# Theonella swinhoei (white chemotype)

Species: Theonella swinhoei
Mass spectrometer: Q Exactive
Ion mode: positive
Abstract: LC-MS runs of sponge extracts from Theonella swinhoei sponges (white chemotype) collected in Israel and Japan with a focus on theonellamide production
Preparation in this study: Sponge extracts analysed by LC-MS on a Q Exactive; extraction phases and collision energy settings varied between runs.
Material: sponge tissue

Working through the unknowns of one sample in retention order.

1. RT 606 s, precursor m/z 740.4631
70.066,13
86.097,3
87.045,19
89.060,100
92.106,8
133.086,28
[M+NH4]+ of C32H66O17, probably HO-PEG16-OH, OCCOCCOCCOCCOCCOCCOCCOCCOCCOCCOCCOCCOCCOCCOCCOCCO. Class: Organooxygen compounds. Estimated probability 0.82.
Peaks:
- 87.045 C4H7O2+
- 89.060 C4H9O2+
- 133.086 C6H13O3+
Structure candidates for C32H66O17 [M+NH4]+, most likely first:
- HO-PEG16-OH, OCCOCCOCCOCCOCCOCCOCCOCCOCCOCCOCCOCCOCCOCCOCCOCCO (0.82)
- none of these (0.18)

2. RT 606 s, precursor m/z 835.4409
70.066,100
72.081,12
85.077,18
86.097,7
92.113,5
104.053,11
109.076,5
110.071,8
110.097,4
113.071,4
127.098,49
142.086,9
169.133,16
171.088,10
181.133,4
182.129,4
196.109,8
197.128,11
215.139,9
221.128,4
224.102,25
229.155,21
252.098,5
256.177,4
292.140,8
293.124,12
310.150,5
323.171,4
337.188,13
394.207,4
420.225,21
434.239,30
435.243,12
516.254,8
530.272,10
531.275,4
Fragments with one fitting formula: 171.088 C6H11N4O2+, 127.098 C5H11N4+, 110.071 C5H8N3+, 86.097 C5H12N+, 85.077 C4H9N2+, 72.081 C4H10N+, 70.066 C4H8N+. Possible markers: 70.066 (proline immonium). No confident formula. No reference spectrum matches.

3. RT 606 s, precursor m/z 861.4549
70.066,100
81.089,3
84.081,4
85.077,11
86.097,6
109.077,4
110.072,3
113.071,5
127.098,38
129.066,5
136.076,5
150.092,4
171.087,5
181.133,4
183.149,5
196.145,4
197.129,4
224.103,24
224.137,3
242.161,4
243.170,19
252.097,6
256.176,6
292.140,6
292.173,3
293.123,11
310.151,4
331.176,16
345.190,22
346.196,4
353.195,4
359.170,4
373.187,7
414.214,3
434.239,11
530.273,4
Fragments with one fitting formula: 127.098 C5H11N4+, 86.097 C5H12N+, 85.077 C4H9N2+, 70.066 C4H8N+. Possible markers: 70.066 (proline immonium). No confident formula. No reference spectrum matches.

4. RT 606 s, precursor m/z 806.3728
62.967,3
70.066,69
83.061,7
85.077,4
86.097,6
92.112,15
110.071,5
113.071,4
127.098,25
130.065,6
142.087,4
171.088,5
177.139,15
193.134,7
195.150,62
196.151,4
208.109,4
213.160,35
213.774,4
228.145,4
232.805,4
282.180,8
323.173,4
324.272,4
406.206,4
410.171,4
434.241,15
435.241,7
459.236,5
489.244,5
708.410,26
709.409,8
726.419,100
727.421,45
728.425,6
Losses from the precursor: SO3 to 726.419. Fragments with one fitting formula: 127.098 C5H11N4+, 110.071 C5H8N3+, 86.097 C5H12N+, 83.061 C4H7N2+, 70.066 C4H8N+. Possible markers: 70.066 (proline immonium). No confident formula. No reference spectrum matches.

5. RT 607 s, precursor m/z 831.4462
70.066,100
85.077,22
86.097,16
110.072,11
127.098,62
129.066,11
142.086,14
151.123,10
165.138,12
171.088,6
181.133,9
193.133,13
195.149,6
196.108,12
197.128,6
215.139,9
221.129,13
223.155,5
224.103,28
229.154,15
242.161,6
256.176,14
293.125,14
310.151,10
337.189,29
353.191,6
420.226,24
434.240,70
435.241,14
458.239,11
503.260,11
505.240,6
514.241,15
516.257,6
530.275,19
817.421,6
Fragments with one fitting formula: 129.066 C5H9N2O2+, 127.098 C5H11N4+, 110.072 C5H8N3+, 86.097 C5H12N+, 85.077 C4H9N2+, 70.066 C4H8N+. Possible markers: 86.097 (leucine or isoleucine immonium), 70.066 (proline immonium). No confident formula. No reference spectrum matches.

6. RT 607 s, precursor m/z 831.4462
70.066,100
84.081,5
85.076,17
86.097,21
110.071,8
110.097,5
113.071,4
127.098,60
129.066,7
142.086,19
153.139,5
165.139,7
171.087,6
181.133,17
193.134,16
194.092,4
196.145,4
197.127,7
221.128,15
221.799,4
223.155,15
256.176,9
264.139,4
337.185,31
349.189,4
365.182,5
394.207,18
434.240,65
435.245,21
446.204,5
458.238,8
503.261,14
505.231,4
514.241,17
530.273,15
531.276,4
Fragments with one fitting formula: 165.139 C10H17N2+, 129.066 C5H9N2O2+, 127.098 C5H11N4+, 110.097 C7H12N+, 110.071 C5H8N3+, 86.097 C5H12N+, 85.076 C4H9N2+, 70.066 C4H8N+. Possible markers: 86.097 (leucine or isoleucine immonium), 70.066 (proline immonium). No confident formula. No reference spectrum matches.

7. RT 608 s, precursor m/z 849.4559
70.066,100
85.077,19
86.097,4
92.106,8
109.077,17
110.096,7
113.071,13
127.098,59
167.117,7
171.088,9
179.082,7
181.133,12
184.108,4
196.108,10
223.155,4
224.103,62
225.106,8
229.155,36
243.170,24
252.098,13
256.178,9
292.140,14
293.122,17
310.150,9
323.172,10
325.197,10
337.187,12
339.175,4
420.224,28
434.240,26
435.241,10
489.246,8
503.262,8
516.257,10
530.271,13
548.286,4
Fragments with one fitting formula: 171.088 C6H11N4O2+, 127.098 C5H11N4+, 113.071 C5H9N2O+, 110.096 C7H12N+, 109.077 C6H9N2+, 85.077 C4H9N2+, 70.066 C4H8N+. Possible markers: 70.066 (proline immonium). No confident formula. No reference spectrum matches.

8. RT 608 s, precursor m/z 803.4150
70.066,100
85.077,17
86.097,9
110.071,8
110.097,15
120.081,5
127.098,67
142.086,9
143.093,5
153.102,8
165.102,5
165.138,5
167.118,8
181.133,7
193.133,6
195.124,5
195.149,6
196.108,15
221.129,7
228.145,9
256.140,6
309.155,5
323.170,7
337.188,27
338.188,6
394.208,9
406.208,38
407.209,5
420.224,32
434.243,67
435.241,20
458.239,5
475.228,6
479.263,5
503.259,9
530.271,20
Fragments with one fitting formula: 167.118 C9H15N2O+, 127.098 C5H11N4+, 120.081 C8H10N+, 110.097 C7H12N+, 110.071 C5H8N3+, 86.097 C5H12N+, 85.077 C4H9N2+, 70.066 C4H8N+. Possible markers: 70.066 (proline immonium). No confident formula. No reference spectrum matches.

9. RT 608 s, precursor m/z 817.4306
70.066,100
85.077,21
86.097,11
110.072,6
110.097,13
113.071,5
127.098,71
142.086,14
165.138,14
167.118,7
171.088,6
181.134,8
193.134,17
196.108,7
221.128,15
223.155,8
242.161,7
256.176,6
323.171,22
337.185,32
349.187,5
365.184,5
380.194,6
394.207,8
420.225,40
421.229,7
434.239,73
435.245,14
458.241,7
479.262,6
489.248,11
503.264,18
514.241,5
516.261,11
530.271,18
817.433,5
Ion formula probably C35H61N8O14+. The call may need more than this one scan. Estimated probability 0.51.
Peaks:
- 70.066 C4H8N+
- 85.077 C4H9N2+
- 86.097 C5H12N+
- 110.072 C5H8N3+
- 110.097 C7H12N+
- 113.071 C5H9N2O+
- 127.098 C5H11N4+
- 142.086 C7H12NO2+
- 167.118 C9H15N2O+
- 171.088 C6H11N4O2+
- 181.134 C10H17N2O+
- 193.134 C11H17N2O+
- 196.108 C9H14N3O2+
- 221.128 C10H15N5O+•
- 223.155 C10H23O5+
- 337.185 C11H25N6O6+
- 514.241 C23H36N3O10+
- 516.261 C28H38NO8+
- 817.433 C35H61N8O14+ precursor

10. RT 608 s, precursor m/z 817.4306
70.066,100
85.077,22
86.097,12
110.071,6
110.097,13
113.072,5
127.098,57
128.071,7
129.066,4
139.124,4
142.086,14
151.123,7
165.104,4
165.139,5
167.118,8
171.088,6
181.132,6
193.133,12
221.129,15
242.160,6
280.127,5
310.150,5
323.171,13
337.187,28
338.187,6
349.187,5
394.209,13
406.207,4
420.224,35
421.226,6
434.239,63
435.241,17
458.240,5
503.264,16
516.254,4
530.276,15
Fragments with one fitting formula: 171.088 C6H11N4O2+, 127.098 C5H11N4+, 110.097 C7H12N+, 110.071 C5H8N3+, 86.097 C5H12N+, 85.077 C4H9N2+, 70.066 C4H8N+. Possible markers: 70.066 (proline immonium). No confident formula. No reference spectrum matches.

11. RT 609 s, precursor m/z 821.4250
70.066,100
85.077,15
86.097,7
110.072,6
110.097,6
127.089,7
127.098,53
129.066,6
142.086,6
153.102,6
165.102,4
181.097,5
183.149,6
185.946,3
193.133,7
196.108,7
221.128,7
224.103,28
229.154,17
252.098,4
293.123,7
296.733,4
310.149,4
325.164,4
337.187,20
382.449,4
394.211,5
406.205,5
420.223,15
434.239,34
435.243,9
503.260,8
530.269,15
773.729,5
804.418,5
Fragments with one fitting formula: 129.066 C5H9N2O2+, 127.098 C5H11N4+, 110.097 C7H12N+, 110.072 C5H8N3+, 86.097 C5H12N+, 85.077 C4H9N2+, 70.066 C4H8N+. Possible markers: 70.066 (proline immonium). No confident formula. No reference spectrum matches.

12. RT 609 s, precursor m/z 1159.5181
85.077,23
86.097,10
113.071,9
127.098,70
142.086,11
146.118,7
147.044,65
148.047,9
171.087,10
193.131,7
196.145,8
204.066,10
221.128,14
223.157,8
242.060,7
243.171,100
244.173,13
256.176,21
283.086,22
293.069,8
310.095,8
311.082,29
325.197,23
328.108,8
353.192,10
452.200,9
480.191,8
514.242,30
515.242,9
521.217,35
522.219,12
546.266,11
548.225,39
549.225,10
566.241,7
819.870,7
Fragments with one fitting formula: 127.098 C5H11N4+, 113.071 C5H9N2O+, 86.097 C5H12N+, 85.077 C4H9N2+. No confident formula. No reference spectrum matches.

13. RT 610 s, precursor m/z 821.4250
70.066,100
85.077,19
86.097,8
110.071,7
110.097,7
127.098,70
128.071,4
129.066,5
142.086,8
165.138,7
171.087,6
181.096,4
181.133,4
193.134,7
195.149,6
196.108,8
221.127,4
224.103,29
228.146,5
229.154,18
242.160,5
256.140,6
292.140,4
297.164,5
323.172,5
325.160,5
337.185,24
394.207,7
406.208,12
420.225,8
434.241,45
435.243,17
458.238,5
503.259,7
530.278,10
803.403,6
Fragments with one fitting formula: 127.098 C5H11N4+, 110.097 C7H12N+, 110.071 C5H8N3+, 86.097 C5H12N+, 85.077 C4H9N2+, 70.066 C4H8N+. Possible markers: 70.066 (proline immonium). No confident formula. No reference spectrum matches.

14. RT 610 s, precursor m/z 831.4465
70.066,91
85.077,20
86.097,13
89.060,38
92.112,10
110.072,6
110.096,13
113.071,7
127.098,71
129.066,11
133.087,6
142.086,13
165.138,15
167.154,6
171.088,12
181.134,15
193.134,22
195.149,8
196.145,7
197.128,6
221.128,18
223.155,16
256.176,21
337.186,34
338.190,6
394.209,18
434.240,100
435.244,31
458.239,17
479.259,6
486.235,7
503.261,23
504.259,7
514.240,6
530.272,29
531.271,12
Fragments with one fitting formula: 171.088 C6H11N4O2+, 167.154 C10H19N2+, 133.087 C6H13O3+, 129.066 C5H9N2O2+, 127.098 C5H11N4+, 113.071 C5H9N2O+, 110.096 C7H12N+, 110.072 C5H8N3+, 89.060 C4H9O2+, 86.097 C5H12N+, 85.077 C4H9N2+, 70.066 C4H8N+. Possible markers: 89.060 (polyethylene glycol unit), 70.066 (proline immonium). No confident formula. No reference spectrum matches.

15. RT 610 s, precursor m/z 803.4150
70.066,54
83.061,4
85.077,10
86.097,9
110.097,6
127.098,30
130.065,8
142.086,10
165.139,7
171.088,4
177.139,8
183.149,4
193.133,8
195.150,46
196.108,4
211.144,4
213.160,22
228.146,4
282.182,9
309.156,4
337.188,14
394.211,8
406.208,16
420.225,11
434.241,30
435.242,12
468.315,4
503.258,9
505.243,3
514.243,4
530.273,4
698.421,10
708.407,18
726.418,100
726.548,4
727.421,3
Fragments with one fitting formula: 165.139 C10H17N2+, 130.065 C9H8N+, 127.098 C5H11N4+, 110.097 C7H12N+, 86.097 C5H12N+, 85.077 C4H9N2+, 70.066 C4H8N+. Possible markers: 70.066 (proline immonium). No confident formula. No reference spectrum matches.
